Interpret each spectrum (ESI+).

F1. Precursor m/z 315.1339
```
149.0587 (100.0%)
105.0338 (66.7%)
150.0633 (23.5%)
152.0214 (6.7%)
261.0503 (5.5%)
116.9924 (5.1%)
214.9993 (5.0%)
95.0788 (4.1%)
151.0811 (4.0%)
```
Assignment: Ranked ion formulas (unconfirmed): C17H19N2O4+, score 0.59. The first would be C17H18N2O4 as [M+H]+. Assuming C17H19N2O4+: fragments: 149.0587 C9H9O2+, 116.9924 C2HN2O4+, 105.0338 C7H5O+. It comes off at 261 s.

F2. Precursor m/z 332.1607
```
149.0599 (100.0%) C9H9O2+ loss of C7H18ClNO2
105.0325 (27.7%) C7H5O+
150.0620 (12.5%)
106.0365 (2.3%)
```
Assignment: Tentative composition C16H27ClNO4+. The call may need more than this one scan. It comes off at 299 s.
Possible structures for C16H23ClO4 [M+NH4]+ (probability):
  O=C(OCCOCCOCCCCCCl)c1ccccc1 (in silico) 14%
  not listed 86%

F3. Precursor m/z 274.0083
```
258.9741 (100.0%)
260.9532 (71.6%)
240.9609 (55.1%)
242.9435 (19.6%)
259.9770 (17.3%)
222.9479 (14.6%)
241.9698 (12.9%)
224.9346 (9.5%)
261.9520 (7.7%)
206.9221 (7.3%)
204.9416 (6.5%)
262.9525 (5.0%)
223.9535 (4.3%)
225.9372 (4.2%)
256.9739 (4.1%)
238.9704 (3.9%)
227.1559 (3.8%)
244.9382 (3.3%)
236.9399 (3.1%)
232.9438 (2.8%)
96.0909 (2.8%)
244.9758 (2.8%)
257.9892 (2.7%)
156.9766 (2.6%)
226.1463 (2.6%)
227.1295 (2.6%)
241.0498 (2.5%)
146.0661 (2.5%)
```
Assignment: Reads as inorganic or metal-containing ion. It comes off at 474 s.

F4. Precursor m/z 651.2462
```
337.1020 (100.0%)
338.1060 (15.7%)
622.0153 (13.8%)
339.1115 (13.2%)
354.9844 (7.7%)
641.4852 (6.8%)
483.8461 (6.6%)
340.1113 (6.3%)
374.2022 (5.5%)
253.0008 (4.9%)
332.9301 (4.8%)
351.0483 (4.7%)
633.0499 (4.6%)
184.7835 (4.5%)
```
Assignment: Ranked ion formulas (unconfirmed): C35H39O12+, score 0.16. It comes off at 476 s.

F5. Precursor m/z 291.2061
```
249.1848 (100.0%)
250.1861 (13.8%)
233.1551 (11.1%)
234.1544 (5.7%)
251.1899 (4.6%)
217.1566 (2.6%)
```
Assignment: Ranked ion formulas (unconfirmed): C17H27N2O2+, score 0.38. It comes off at 656 s.

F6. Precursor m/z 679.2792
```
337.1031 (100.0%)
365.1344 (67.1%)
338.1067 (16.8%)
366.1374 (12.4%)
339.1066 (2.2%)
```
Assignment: Ranked ion formulas (unconfirmed): C30H47O17+, score 0.34; C37H43O12+, score 0.15. It comes off at 668 s.

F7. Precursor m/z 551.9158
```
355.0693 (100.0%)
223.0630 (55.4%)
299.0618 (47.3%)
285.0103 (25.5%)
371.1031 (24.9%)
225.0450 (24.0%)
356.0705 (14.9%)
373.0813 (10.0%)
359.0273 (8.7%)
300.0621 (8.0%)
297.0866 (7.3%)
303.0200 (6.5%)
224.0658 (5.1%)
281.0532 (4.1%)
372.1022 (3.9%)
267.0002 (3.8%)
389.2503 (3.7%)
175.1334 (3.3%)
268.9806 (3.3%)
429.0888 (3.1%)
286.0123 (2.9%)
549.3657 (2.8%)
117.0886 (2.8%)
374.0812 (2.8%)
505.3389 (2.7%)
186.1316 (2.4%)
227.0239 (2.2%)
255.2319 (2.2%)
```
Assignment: Reads as siloxane background ion. It comes off at 721 s.

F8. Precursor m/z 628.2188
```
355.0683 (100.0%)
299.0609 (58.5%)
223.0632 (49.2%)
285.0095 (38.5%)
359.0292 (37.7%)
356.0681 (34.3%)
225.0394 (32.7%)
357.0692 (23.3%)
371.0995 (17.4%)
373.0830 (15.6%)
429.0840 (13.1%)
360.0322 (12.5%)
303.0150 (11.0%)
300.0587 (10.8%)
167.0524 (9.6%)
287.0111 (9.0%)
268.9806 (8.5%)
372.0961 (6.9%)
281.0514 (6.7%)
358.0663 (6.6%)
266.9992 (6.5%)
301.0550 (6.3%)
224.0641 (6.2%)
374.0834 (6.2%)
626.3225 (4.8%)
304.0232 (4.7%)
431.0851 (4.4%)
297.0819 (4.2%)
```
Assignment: Reads as siloxane background ion. It comes off at 745 s.

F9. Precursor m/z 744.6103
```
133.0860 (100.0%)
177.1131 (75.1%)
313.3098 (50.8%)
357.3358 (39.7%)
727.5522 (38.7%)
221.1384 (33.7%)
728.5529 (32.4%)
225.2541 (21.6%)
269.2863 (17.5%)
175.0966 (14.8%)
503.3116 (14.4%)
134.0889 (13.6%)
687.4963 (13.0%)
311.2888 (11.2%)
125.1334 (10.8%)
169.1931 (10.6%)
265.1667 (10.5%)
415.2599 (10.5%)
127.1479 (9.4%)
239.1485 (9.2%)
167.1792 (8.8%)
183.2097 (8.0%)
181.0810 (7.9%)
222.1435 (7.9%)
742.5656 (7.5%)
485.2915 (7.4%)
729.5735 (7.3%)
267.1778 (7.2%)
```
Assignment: Fragments with one fitting formula: 167.1792 C12H23+, 127.1479 C9H19+, 125.1334 C9H17+. It comes off at 794 s.

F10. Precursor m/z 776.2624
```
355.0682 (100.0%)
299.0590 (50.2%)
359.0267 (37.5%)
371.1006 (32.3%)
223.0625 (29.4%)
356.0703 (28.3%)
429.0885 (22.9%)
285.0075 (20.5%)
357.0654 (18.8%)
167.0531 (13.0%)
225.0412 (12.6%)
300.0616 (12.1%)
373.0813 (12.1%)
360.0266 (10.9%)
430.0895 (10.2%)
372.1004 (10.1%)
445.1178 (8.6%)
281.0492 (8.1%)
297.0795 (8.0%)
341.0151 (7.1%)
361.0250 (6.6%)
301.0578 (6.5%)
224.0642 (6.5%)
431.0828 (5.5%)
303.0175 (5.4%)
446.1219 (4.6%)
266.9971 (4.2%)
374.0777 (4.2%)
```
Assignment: Reads as siloxane background ion. A better scan would help confirm this. It comes off at 805 s.

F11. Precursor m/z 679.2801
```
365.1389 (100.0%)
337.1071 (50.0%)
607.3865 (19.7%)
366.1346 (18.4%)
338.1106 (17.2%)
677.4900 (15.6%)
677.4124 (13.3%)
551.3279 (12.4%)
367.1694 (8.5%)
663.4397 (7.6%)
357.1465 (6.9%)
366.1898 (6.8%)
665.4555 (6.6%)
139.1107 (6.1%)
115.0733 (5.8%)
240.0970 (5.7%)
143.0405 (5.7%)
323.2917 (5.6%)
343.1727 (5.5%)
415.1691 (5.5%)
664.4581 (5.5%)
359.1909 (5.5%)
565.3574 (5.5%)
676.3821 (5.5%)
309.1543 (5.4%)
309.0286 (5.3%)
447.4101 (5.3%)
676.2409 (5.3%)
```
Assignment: Unknown. It comes off at 830 s.

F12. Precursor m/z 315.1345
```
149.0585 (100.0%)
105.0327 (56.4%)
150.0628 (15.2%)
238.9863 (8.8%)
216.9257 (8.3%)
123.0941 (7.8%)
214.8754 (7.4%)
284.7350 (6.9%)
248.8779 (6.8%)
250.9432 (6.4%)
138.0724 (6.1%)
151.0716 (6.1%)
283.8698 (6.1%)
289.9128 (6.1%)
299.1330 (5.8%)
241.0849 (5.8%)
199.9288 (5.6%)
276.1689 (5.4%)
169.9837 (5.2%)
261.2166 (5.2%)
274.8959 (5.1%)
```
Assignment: Ranked ion formulas (unconfirmed): C17H19N2O4+, score 0.45. It comes off at 886 s.

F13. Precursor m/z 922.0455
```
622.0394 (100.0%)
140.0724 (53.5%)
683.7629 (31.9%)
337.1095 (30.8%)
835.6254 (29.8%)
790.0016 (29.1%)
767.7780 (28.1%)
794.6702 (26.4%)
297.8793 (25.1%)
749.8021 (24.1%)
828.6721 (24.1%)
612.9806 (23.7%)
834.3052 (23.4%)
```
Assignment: Mass differences fit C5H8O4 to 790.0016. Fragments with one fitting formula: 140.0724 C7H10NO2+. It comes off at 973 s.

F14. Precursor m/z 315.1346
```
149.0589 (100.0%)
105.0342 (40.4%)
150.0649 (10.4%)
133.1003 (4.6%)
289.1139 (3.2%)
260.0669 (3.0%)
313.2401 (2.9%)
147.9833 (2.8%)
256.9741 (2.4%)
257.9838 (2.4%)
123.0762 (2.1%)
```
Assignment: Ranked ion formulas (unconfirmed): C17H19N2O4+, score 0.64. The first would be C17H18N2O4 as [M+H]+. Assuming C17H19N2O4+: fragment formulas: 149.0589 C9H9O2+, 133.1003 C10H13+, 105.0342 C7H5O+. It comes off at 1044 s.

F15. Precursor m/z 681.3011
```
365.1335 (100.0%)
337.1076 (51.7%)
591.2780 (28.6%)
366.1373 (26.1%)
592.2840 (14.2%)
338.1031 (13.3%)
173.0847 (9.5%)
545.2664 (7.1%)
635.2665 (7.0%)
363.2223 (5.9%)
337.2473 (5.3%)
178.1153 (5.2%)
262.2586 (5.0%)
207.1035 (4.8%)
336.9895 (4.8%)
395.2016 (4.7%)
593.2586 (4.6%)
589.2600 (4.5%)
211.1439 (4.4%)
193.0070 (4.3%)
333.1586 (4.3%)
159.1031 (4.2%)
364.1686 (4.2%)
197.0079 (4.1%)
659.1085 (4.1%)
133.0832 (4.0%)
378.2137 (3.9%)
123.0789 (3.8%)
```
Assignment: Unknown. It comes off at 1145 s.

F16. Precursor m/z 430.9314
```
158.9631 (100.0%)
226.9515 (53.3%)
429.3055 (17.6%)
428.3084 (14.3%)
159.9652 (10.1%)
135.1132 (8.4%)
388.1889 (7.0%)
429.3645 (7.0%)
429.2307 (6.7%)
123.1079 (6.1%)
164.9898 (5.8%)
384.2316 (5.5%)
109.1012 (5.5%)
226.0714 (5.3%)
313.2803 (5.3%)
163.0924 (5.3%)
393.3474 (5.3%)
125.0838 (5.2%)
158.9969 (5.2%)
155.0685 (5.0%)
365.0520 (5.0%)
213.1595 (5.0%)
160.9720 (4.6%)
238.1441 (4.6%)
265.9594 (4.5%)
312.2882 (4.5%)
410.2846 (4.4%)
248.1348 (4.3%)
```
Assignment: Reads as inorganic or metal-containing ion. A better scan would help confirm this. It comes off at 1211 s.

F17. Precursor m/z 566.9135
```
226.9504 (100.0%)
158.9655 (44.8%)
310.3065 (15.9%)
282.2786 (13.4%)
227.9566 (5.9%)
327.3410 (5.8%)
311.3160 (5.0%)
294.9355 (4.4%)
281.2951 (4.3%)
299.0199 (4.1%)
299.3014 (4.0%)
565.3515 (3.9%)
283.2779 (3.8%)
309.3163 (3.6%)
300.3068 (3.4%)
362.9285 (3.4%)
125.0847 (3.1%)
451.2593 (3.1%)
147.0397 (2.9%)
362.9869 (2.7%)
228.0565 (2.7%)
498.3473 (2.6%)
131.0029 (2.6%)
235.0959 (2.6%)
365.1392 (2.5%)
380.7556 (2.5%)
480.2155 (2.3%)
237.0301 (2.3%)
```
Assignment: Reads as inorganic or metal-containing ion. It comes off at 1211 s.

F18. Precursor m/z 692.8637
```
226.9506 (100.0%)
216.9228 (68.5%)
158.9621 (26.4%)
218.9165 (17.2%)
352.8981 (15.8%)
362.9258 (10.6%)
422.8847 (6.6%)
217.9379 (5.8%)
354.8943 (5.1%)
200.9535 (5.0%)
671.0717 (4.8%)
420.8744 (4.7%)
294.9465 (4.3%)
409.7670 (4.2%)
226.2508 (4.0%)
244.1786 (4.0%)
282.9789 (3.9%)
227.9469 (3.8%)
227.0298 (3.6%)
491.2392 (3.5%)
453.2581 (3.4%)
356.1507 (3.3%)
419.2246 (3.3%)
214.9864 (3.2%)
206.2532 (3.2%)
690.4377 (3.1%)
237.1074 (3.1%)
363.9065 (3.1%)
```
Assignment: Reads as inorganic or metal-containing ion. A better scan would help confirm this. It comes off at 1218 s.

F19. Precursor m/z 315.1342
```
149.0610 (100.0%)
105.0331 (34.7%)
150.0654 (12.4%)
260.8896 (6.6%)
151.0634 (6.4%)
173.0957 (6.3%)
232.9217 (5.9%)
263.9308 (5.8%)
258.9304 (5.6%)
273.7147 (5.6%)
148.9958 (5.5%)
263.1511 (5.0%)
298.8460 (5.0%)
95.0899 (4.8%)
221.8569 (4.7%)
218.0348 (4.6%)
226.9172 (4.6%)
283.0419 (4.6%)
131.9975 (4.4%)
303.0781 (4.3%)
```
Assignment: Ranked ion formulas (unconfirmed): C17H19N2O4+, score 0.44. It comes off at 1255 s.

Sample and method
Source given for the study: Colostethus panamansis
Instrument: maXis
Setting: ventral skin
Medium: R2A broth
Extract: ethyl acetate
Dataset: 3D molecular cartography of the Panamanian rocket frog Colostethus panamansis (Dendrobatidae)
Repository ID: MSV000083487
